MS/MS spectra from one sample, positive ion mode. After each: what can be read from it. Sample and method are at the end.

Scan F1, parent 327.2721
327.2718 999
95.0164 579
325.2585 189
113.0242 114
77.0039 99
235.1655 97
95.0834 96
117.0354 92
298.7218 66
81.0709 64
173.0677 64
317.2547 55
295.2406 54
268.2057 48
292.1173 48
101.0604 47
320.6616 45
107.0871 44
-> Fragments with one fitting formula: 113.0242 C5H5O3+, 101.0604 C5H9O2+, 81.0709 C6H9+. Formula: undetermined. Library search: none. Eluted at 5.3 min.

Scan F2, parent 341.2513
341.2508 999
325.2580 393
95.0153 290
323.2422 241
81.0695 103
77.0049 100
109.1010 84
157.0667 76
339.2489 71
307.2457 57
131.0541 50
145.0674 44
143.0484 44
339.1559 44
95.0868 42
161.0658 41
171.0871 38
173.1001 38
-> Ion C20H37O2S+, likely [M+H]+ of C20H36O2S; structure open. (p = 0.73). Eluted at 5.3 min.
Structure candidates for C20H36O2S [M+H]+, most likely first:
  14% CCC=CCC=CCC=CCCCCCCCCS(=O)CCO (in silico)
  86% none of these
Peaks:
  323.2422 C20H35OS+
  173.1001 C9H17OS+
  145.0674 C7H13OS+
  109.1010 C8H13+
  95.0868 C7H11+
  95.0153 C2H7O2S+
  81.0695 C6H9+
  77.0049 C2H5OS+

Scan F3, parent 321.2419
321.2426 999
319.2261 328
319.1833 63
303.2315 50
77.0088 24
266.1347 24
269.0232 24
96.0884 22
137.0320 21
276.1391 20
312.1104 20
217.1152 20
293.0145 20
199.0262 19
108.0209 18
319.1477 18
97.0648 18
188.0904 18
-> The ion is C20H33O3+. Eluted at 5.3 min.

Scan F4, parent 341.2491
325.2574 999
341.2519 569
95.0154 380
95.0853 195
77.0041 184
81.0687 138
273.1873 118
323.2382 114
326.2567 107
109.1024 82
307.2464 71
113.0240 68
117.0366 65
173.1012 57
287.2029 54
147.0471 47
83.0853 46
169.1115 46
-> Ion C20H37O2S+, likely [M+H]+ of C20H36O2S; structure open. Eluted at 5.2 min.

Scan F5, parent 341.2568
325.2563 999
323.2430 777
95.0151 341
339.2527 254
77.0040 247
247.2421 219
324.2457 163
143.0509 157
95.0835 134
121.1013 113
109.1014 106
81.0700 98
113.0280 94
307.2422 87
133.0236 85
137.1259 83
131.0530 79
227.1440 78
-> Fragments with one fitting formula: 121.1013 C9H13+, 109.1014 C8H13+, 81.0700 C6H9+. Formula: undetermined. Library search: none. Eluted at 5.4 min.

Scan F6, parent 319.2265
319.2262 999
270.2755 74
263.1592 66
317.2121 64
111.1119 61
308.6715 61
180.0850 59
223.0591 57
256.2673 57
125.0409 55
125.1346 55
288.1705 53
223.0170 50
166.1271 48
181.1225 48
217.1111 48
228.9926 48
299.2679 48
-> Best ion formula, uncertain: C20H31O3+. Eluted at 5.4 min.

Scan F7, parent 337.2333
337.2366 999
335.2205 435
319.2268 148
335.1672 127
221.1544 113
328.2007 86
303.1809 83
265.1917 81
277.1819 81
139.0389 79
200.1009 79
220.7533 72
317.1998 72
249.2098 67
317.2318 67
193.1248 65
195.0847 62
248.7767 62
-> Best ion formula, uncertain: C18H34NaO4+. This ion alone may not settle the call. Eluted at 5.1 min.

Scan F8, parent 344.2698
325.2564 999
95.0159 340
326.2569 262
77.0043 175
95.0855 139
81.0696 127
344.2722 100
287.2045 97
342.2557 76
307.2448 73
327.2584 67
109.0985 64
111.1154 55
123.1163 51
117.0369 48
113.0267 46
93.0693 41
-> Fragments with one fitting formula: 95.0855 C7H11+, 81.0696 C6H9+. Formula: undetermined. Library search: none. Eluted at 5.2 min.

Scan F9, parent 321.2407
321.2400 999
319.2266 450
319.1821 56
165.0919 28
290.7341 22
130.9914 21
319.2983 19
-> The ion is C20H33O3+. A better scan would help confirm this. Eluted at 5.3 min.

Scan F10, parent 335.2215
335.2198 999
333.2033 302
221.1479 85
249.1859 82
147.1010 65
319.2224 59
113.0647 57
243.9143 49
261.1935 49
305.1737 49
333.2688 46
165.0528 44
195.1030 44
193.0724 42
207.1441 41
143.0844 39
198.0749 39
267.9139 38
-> Best ion formula, uncertain: C20H31O4+. Eluted at 5.3 min.

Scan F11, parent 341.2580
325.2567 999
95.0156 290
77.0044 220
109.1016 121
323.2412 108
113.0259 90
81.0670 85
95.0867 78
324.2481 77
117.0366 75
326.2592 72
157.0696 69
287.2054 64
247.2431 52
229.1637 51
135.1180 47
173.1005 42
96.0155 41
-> Fragments with one fitting formula: 109.1016 C8H13+, 95.0867 C7H11+. Formula: undetermined. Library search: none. Eluted at 5.2 min.

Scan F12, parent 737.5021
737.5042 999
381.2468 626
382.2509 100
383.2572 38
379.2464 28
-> Best ion formula, uncertain: C36H74NaO13+. This ion alone may not settle the call. (p = 0.73). Eluted at 5.4 min.
Peaks:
  737.5042 C36H74NaO13+ precursor
  381.2468 C18H37O8+

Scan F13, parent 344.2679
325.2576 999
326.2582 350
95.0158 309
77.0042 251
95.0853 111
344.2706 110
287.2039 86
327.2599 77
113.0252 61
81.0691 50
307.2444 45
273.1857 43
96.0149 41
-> Best ion formula, uncertain: C19H35N3NaO+. This ion alone may not settle the call. Much of the strong signal is not assigned to this ion. Eluted at 5.2 min.

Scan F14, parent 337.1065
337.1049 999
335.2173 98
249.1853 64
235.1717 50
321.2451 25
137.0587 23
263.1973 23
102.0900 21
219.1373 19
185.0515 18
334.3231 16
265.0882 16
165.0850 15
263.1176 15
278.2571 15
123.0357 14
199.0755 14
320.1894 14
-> Best ion formula, uncertain: C20H17O5+. A better scan would help confirm this. Eluted at 5.3 min.

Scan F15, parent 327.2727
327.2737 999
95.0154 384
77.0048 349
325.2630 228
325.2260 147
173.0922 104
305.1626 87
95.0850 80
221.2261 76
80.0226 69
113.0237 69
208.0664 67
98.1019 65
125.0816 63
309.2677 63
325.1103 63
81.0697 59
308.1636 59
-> Fragments with one fitting formula: 113.0237 C5H5O3+, 81.0697 C6H9+. Formula: undetermined. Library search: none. Eluted at 5.1 min.

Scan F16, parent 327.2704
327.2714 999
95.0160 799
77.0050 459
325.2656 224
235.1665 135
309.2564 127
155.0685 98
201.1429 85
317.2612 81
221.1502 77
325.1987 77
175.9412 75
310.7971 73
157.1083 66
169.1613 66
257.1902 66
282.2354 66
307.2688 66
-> Formula: undetermined. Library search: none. Eluted at 5.2 min.

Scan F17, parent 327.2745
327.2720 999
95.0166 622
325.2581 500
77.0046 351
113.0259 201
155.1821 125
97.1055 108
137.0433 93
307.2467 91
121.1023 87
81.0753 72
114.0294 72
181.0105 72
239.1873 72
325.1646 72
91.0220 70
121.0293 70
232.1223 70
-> Fragments with one fitting formula: 121.1023 C9H13+. Formula: undetermined. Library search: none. Eluted at 5.2 min.

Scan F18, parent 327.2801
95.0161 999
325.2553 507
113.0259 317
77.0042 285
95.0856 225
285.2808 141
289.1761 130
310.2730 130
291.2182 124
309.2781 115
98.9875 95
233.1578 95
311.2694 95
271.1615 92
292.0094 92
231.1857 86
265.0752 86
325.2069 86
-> Fragments with one fitting formula: 95.0856 C7H11+. Formula: undetermined. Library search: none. Eluted at 5.3 min.

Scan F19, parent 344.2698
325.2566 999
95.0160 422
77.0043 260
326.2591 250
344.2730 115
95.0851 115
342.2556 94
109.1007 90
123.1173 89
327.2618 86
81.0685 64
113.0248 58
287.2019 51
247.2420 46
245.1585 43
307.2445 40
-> Best ion formula, uncertain: C19H35N3NaO+. This ion alone may not settle the call. Much of the strong signal is not assigned to this ion. Eluted at 5.2 min.

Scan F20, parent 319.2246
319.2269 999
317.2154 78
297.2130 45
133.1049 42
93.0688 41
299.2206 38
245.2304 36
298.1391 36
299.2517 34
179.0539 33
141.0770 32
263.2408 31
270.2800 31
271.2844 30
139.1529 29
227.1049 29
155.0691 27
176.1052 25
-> Best ion formula, uncertain: C20H31O3+. A better scan would help confirm this. Eluted at 5.4 min.

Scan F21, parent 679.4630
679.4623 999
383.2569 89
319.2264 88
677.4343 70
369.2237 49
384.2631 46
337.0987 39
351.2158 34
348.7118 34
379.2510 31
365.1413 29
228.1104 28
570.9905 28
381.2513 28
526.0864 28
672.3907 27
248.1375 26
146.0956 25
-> Best ion formula, uncertain: C33H68NaO12+. This ion alone may not settle the call. Eluted at 5.1 min.

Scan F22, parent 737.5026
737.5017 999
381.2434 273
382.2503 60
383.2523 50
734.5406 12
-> Best ion formula, uncertain: C36H74NaO13+. This ion alone may not settle the call. (p = 0.78). Eluted at 5.4 min.
Peaks:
  737.5017 C36H74NaO13+ precursor
  381.2434 C25H33O3+

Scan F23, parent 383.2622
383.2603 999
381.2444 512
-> Formula candidates: C22H39O3S+ (56% of fragment height). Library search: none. Eluted at 5.2 min.

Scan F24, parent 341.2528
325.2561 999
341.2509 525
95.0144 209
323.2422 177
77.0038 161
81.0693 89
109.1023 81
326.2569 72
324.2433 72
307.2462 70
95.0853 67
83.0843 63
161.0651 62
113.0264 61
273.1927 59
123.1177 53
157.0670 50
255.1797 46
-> Ion C20H37O2S+, likely [M+H]+ of C20H36O2S; structure open. Eluted at 5.2 min.

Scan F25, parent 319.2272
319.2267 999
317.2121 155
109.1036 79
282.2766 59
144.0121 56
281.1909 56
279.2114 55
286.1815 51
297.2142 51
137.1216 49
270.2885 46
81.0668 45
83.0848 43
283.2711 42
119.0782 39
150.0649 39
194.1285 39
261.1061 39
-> Best ion formula, uncertain: C20H31O3+. Eluted at 5.4 min.

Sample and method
MS platform: impact
Run type: blank
Method: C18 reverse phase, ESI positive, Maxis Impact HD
Dataset: Malawi Legume Study
